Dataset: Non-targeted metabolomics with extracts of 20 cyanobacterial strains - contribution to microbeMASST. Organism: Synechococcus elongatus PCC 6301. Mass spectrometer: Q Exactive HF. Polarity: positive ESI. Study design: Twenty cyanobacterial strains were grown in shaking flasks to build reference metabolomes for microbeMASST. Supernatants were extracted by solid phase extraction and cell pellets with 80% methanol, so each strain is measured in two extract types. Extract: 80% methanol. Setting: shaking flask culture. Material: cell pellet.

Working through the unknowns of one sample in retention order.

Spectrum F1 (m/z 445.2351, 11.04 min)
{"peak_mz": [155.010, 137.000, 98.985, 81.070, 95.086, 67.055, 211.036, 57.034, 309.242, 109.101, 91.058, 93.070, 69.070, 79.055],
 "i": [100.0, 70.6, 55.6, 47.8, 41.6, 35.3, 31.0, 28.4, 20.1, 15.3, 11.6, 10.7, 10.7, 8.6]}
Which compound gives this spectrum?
Low-mass fragments fit 109.101 C8H13+, 95.086 C7H11+, 81.070 C6H9+, 67.055 C5H7+, 57.034 C3H5O+.

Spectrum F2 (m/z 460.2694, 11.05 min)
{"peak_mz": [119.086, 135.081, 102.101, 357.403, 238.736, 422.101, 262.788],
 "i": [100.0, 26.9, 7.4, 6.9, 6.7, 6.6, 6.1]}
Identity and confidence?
Ion formula probably C26H38NO6+.

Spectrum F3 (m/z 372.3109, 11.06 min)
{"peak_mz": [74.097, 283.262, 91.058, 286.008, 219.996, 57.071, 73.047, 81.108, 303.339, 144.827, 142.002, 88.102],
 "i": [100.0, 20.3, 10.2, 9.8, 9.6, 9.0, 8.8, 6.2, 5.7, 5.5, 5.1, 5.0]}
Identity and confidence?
Low-mass fragments fit 74.097 C4H12N+. Formula candidates: C21H42NO4+ (24% of fragment height).

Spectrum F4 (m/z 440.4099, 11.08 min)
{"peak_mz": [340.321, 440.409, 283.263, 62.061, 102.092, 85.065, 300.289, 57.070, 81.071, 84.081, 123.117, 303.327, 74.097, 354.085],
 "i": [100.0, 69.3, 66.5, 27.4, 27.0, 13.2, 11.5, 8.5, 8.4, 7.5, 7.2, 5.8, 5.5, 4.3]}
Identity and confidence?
Main product ions: 102.092 C5H12NO+, 62.061 C2H8NO+. Likely formula C27H53NO3 ([M+H]+, ion C27H54NO3+).

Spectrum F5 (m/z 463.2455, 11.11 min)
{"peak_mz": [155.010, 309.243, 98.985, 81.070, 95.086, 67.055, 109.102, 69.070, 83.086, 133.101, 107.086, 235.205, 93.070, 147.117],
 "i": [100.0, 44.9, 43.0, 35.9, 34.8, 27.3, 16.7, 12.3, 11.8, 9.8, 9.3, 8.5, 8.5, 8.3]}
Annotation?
Fragment formulas: 309.243 C19H33O3+, 155.010 C3H8O5P+, 98.985 H4O4P+. Ion formula probably C22H40O8P+.

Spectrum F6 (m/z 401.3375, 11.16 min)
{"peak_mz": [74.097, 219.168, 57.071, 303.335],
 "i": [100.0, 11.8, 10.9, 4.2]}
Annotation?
Ion formula probably C22H45N2O4+. This ion alone may not settle the call.

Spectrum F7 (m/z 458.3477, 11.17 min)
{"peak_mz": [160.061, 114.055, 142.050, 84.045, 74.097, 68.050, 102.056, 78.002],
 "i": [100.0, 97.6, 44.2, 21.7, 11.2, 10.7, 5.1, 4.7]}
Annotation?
Low-mass fragments fit 142.050 C6H8NO3+, 114.055 C5H8NO2+, 84.045 C4H6NO+, 74.097 C4H12N+, 68.050 C4H6N+.

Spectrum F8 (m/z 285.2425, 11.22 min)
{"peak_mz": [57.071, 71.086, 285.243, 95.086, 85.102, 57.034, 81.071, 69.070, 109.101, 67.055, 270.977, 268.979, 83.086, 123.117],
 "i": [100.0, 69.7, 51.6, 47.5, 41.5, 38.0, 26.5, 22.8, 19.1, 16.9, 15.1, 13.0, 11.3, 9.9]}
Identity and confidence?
Assigned ions: 95.086 C7H11+, 71.086 C5H11+, 57.071 C4H9+. Likely formula C17H34O4 ([M+H-H2O]+, ion C17H33O3+).

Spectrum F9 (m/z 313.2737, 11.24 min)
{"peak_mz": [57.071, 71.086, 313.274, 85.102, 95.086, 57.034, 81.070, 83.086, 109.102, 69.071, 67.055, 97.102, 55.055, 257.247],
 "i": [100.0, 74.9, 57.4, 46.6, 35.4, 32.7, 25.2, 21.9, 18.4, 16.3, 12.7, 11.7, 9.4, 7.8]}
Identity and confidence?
Peaks explained: 85.102 C6H13+, 71.086 C5H11+, 57.071 C4H9+. Likely the lipid MG 16:0 (C19H38O4, [M+H-H2O]+).

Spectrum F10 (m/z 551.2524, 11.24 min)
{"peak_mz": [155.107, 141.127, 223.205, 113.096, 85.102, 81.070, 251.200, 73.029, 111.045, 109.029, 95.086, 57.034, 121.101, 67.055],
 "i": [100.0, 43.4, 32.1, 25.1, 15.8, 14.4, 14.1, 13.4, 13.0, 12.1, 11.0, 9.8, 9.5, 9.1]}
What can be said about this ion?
Low-mass fragments fit 155.107 C9H15O2+, 141.127 C9H17O+, 113.096 C7H13O+, 85.102 C6H13+, 81.070 C6H9+.

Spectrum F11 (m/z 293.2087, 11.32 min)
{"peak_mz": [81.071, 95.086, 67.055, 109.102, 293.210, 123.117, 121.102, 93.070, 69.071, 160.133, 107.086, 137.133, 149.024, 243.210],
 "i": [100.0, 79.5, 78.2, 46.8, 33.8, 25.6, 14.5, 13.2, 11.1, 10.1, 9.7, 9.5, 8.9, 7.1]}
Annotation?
Tentatively the lipid FA 16:1;O (C16H30O3, [M+Na]+). This ion alone may not settle the call.

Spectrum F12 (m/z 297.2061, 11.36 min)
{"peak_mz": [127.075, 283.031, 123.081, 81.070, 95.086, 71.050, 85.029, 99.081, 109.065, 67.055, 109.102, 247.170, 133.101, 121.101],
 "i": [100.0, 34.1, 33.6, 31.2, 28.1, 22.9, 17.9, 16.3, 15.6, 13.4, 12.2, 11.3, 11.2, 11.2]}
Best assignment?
Fragment formulas: 127.075 C7H11O2+, 123.081 C8H11O+. Ion formula probably C17H29O4+.

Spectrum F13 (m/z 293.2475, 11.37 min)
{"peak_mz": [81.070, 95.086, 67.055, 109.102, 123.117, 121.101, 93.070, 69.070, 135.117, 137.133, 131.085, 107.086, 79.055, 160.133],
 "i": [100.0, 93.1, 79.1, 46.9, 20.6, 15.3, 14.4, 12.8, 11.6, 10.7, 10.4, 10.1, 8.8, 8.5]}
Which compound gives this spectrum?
Fragments: 109.102 C8H13+, 95.086 C7H11+, 81.070 C6H9+, 67.055 C5H7+. Tentatively the lipid FA 18:3 methyl ester (C19H32O2, [M+H]+).

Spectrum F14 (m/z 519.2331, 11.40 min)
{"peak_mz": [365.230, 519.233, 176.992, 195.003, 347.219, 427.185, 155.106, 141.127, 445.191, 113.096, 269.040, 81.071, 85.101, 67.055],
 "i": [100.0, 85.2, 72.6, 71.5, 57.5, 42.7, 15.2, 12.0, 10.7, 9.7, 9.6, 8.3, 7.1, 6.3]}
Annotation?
Peaks explained: 195.003 C3H9NaO6P+, 176.992 C3H7NaO5P+. Composition C22H41NaO10P+; not identified further.

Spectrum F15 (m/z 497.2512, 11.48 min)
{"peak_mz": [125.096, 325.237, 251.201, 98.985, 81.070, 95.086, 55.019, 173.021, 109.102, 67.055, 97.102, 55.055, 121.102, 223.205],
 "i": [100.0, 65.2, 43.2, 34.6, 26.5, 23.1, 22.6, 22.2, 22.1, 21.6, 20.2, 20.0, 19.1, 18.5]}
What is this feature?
Tentatively the lipid LPG 16:2;O (C22H41O10P, [M+H]+). This scan alone may not settle the call.

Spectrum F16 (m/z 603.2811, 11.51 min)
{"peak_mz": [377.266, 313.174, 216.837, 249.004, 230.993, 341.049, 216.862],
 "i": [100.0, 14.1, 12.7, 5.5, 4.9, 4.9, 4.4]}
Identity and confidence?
Composition C27H48NaO11S+; not identified further.

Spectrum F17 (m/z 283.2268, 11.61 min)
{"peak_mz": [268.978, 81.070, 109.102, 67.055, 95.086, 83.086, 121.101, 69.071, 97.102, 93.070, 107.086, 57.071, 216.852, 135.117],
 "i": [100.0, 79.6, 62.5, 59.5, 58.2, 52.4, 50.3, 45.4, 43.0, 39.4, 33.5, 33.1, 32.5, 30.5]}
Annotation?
Assigned ions: 121.101 C9H13+, 109.102 C8H13+, 95.086 C7H11+, 83.086 C6H11+, 81.070 C6H9+, 67.055 C5H7+. Composition C17H31O3+; not identified further.

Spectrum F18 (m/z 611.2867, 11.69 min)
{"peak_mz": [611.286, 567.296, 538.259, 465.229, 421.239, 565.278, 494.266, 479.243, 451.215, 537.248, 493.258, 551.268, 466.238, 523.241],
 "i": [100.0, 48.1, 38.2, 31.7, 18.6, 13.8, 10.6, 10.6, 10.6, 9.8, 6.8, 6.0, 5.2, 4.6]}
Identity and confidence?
Mass differences fit C2H4O2 to 551.268, C6H10O4 to 465.229. Likely formula C35H38N4O6 ([M+H]+, ion C35H39N4O6+). Class: Tetrapyrroles and derivatives.
Possible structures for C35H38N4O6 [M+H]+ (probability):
  CCC1=C(C)C2=NC1=CC1=NC(=C(CC(=O)OC)C3=NC(=CC4=NC(=C2)C(CC)=C4C)C(C)C3CCC(=O)O)C(C(=O)O)=C1C (in silico), p=0.06
  CCC1c2cc3[nH]c4c(c3C)C(=O)C(C(=O)O)c4c3nc(cc4[nH]c(cc(n2)C1C)c(C(C)=O)c4C)C(C)C3CCC(=O)OC, p=0.06
  none of these, p=0.88

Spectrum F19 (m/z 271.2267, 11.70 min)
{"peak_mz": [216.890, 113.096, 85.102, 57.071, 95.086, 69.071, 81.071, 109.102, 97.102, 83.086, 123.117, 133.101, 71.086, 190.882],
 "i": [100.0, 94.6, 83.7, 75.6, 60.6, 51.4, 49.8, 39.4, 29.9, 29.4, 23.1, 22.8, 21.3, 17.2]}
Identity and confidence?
Fragments: 113.096 C7H13O+, 85.102 C6H13+, 57.071 C4H9+. Composition C16H31O3+; not identified further.

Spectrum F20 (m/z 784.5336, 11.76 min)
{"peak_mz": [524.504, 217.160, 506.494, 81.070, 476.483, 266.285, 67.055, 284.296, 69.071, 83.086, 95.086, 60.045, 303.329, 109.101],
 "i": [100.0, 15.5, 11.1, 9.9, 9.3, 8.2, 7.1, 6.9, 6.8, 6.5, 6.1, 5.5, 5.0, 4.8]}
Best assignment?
Peaks explained: 524.504 C33H66NO3+, 506.494 C33H64NO2+, 266.285 C18H36N+, 217.160 C15H21O+, 81.070 C6H9+, 67.055 C5H7+. Tentatively the lipid PI-Cer 33:0;O3 (C39H78NO12P, [M+H]+).

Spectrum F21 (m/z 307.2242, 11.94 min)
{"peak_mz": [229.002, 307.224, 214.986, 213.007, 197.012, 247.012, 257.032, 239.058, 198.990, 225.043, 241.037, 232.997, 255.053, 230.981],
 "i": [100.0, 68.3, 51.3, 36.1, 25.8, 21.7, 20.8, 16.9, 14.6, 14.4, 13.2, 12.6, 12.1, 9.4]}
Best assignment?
Composition C17H32NaO3+; not identified further. This ion alone may not settle the call. Some main peaks are unassigned, so the spectrum may be mixed.

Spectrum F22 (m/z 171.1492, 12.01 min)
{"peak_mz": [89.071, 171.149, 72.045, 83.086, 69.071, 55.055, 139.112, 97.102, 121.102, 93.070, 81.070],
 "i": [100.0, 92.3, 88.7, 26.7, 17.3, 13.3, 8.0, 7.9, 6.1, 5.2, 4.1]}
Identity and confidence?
Fragments: 89.071 C3H9N2O+, 83.086 C6H11+, 72.045 C3H6NO+, 69.071 C5H9+. Tentatively 3-Cyclohexyl-1,1-dimethylurea, CN(C)C(=O)NC1CCCCC1 or a related isomer (C9H18N2O, [M+H]+).
Possible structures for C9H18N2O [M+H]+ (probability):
  3-Cyclohexyl-1,1-dimethylurea, CN(C)C(=O)NC1CCCCC1, p=0.30
  none of these, p=0.70

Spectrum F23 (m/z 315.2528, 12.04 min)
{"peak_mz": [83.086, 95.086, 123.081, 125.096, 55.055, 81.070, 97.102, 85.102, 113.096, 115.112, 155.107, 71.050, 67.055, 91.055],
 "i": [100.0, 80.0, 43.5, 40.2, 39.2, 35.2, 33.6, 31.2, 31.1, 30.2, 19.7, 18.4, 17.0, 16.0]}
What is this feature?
Fragment formulas: 95.086 C7H11+, 83.086 C6H11+. Likely formula C18H34O4 ([M+H]+, ion C18H35O4+).

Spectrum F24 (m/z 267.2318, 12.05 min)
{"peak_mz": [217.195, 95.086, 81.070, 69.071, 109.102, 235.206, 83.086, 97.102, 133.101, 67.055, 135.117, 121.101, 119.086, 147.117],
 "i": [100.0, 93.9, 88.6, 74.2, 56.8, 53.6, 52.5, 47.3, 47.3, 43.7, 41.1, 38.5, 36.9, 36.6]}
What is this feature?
Mass differences fit CH4O to 235.206. Fragments: 235.206 C16H27O+, 217.195 C16H25+, 109.102 C8H13+, 95.086 C7H11+, 81.070 C6H9+, 69.071 C5H9+. Tentatively the lipid FA 16:1;O methyl ester (C17H32O3, [M+H-H2O]+).

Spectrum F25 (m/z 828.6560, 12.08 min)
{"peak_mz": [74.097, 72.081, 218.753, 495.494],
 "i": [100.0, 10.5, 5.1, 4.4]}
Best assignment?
Low-mass fragments fit 74.097 C4H12N+, 72.081 C4H10N+.

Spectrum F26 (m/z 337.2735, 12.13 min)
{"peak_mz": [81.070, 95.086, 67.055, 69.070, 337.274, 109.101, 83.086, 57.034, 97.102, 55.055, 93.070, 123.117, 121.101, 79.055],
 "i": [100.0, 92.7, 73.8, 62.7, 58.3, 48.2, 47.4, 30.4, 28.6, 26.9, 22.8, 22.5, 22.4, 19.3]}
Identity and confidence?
Fragments: 95.086 C7H11+, 81.070 C6H9+, 67.055 C5H7+. Likely the lipid MG 18:2 (C21H38O4, [M+H-H2O]+).

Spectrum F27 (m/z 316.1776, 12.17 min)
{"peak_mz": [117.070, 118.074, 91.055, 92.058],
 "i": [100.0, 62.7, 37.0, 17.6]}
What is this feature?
Low-mass fragments fit 117.070 C9H9+, 91.055 C7H7+.

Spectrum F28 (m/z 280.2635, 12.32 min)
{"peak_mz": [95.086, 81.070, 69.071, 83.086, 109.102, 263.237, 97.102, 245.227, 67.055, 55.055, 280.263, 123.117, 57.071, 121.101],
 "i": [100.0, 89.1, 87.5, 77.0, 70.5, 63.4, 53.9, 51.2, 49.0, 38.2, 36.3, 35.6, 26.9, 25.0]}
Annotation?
Mass differences fit NH3 to 263.237, H2O + NH3 to 245.227. Assigned ions: 95.086 C7H11+, 81.070 C6H9+, 69.071 C5H9+. Tentatively the lipid FA 18:2 amide (C18H33NO, [M+H]+).

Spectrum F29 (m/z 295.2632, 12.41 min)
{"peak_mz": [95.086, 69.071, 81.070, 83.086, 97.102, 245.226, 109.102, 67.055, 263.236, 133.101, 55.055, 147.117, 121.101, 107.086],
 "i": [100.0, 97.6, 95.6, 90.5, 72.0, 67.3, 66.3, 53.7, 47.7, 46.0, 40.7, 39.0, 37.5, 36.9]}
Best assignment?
Assigned ions: 95.086 C7H11+, 81.070 C6H9+, 69.071 C5H9+. Tentatively the lipid FA 18:1;O methyl ester (C19H36O3, [M+H-H2O]+).
